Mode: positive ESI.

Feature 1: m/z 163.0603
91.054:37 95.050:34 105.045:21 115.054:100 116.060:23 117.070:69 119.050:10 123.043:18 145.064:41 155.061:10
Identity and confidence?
Ion formula probably C6H11O5+. A better scan would help confirm this. Some main peaks are unassigned, so the spectrum may be mixed. Retention time: 0.3 min.

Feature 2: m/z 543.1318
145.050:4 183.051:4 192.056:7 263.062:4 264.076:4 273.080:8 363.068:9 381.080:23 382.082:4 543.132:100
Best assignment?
Ion formula probably C21H28NaO15+. Retention time: 0.3 min.
Fragment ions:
- 543.132: C21H28NaO15+ (precursor)
- 363.068: C15H16NaO9+ loss of C6H12O6
- 273.080: C8H17O10+
- 192.056: C14H8O+•
- 145.050: C6H9O4+

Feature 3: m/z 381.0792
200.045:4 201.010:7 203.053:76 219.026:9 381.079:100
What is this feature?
Ion C15H18NaO10+, likely [M+Na]+ of C15H18O10; structure open. Retention time: 0.3 min.
Fragment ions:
- 381.079: C15H18NaO10+ (precursor)
- 219.026: C9H8NaO5+ loss of C6H10O5
- 203.053: C6H12NaO6+ loss of C9H6O4

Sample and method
Source given for the study: food metagenome
Mass spectrometer: maXis
Method: dilution 10x
Material: super ripe banana
Project: GFOP - subsets - Qemistree
Accession: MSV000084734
